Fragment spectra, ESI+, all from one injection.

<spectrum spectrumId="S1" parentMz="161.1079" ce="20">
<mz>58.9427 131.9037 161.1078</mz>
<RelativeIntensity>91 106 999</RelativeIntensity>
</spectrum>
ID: Tentative composition C10H13N2+. This scan alone may not settle the call.

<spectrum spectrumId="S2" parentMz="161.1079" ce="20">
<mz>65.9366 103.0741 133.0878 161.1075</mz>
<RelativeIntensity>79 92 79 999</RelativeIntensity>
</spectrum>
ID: Tentative composition C10H13N2+. This scan alone may not settle the call.

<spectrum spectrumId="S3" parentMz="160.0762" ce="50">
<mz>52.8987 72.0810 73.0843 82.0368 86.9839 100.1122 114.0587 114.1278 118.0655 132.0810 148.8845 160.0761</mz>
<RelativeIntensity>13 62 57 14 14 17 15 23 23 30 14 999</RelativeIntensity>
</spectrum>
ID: Ion formula C10H10NO+; adduct and structure open. This scan alone may not settle the call.

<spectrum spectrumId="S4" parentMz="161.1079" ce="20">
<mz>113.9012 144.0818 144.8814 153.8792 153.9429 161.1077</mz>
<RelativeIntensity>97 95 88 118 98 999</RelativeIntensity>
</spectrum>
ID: Tentative composition C10H13N2+. This scan alone may not settle the call.

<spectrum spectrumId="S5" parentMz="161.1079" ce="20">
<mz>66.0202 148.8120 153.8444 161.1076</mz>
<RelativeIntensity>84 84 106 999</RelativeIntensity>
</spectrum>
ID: Tentative composition C10H13N2+. This scan alone may not settle the call.

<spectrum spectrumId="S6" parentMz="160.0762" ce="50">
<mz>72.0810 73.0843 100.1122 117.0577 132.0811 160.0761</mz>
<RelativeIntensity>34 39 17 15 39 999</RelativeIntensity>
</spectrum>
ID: Ion formula C10H10NO+; adduct and structure open. This scan alone may not settle the call.

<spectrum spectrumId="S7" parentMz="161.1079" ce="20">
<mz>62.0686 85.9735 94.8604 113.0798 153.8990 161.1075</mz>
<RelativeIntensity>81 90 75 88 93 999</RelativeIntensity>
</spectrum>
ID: Tentative composition C10H13N2+. This scan alone may not settle the call.

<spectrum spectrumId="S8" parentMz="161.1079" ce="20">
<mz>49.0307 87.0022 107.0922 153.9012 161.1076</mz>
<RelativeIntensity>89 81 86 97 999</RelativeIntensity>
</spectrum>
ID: Tentative composition C10H13N2+. This scan alone may not settle the call.

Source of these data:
Organism: Bacteroides uniformis
Instrument: Thermo Orbitrap Exploris 480
This injection: medium: tryptic soy broth; strain: strain B5; material: culture supernatant; chromatography: Reversed phase; CORTECS UPLC T3 (50 x 2.1mm, 1.6um); sample source: Human gut bacteria; condition: MECFS
Study: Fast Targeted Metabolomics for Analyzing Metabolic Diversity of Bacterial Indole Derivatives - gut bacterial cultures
